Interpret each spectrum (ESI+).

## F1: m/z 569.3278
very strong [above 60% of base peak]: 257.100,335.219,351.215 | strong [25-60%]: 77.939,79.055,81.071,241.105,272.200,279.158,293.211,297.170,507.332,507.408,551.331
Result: Small ions: 81.071 C6H9+, 79.055 C6H7+. No formula scored well. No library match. RT 423 s.

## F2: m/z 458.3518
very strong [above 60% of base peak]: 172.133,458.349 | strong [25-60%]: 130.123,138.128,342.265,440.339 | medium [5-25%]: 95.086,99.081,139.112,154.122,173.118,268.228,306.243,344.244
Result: Small ions: 138.128 C9H16N+, 99.081 C6H11O+, 95.086 C7H11+. No formula scored well. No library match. RT 437 s.

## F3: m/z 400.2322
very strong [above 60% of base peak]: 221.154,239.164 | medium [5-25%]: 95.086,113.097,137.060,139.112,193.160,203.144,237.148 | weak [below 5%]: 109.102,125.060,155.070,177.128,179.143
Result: Candidate ion formulas, none certain: C20H34NO7+ 0.73. If C20H34NO7+: peaks explained: 239.164 C14H23O3+, 237.148 C14H21O3+, 221.154 C14H21O2+, 203.144 C14H19O+, 193.160 C13H21O+, 179.143 C12H19O+, 177.128 C12H17O+, 155.070 C8H11O3+, 139.112 C9H15O+, 137.060 C8H9O2+, 125.060 C7H9O2+, 113.097 C7H13O+, 109.102 C8H13+, 95.086 C7H11+. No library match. RT 423 s.

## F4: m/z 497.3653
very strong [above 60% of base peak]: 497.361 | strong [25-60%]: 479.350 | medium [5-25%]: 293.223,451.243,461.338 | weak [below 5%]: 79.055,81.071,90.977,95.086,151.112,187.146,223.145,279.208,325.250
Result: Small ions: 95.086 C7H11+, 81.071 C6H9+, 79.055 C6H7+. No formula scored well. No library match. RT 426 s.

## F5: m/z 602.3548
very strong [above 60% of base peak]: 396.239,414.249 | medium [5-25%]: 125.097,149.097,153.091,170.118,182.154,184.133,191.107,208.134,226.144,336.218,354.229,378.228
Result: Best ion formula, uncertain: C30H52NO11+. RT 432 s.
Peak assignments: 125.097: C8H13O+ | 149.097: C10H13O+ | 153.091: C9H13O2+ | 170.118: C9H16NO2+ | 182.154: C11H20NO+ | 184.133: C10H18NO2+ | 191.107: C12H15O2+ | 208.134: C12H18NO2+ | 226.144: C12H20NO3+ | 336.218: C19H30NO4+ | 354.229: C19H32NO5+ | 378.228: C21H32NO5+ | 396.239: C21H34NO6+ | 414.249: C21H36NO7+

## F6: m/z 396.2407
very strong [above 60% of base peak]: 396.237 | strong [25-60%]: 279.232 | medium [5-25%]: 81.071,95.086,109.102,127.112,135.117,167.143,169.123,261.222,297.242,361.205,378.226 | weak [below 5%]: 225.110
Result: Mass differences fit H2O + NH3 to 361.205. Small ions: 135.117 C10H15+, 109.102 C8H13+, 95.086 C7H11+, 81.071 C6H9+. No formula scored well. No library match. RT 431 s.

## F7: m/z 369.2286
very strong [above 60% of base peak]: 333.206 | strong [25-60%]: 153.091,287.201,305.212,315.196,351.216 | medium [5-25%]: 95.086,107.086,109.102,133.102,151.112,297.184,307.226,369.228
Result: Likely formula C20H32O6 ([M+H]+, ion C20H33O6+). RT 431 s.
Peak assignments: 95.086: C7H11+ | 107.086: C8H11+ | 109.102: C8H13+ | 133.102: C10H13+ | 151.112: C10H15O+ | 153.091: C9H13O2+ | 287.201: C19H27O2+ (CH6O4 lost) | 297.184: C20H25O2+ (H8O4 lost) | 305.212: C19H29O3+ (CH2O2 + H2O lost) | 315.196: C20H27O3+ (3 H2O lost) | 333.206: C20H29O4+ (2 H2O lost) | 369.228: precursor

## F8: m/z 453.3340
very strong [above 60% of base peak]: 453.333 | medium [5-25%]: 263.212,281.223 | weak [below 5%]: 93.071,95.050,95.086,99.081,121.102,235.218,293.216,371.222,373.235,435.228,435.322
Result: Candidate ion formulas, none certain: C25H45N2O5+ 0.85. Top candidate: [M+H]+ of C25H44N2O5. If C25H45N2O5+: fragment formulas: 435.322 C25H43N2O4+, 281.223 C16H29N2O2+, 263.212 C16H27N2O+, 95.086 C7H11+. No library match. RT 439 s.

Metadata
Organism or sample type: Mus musculus
Acquired on: Q Exactive
Health: healthy
Material: feces
Extract: methanol-water (4:1)
Method: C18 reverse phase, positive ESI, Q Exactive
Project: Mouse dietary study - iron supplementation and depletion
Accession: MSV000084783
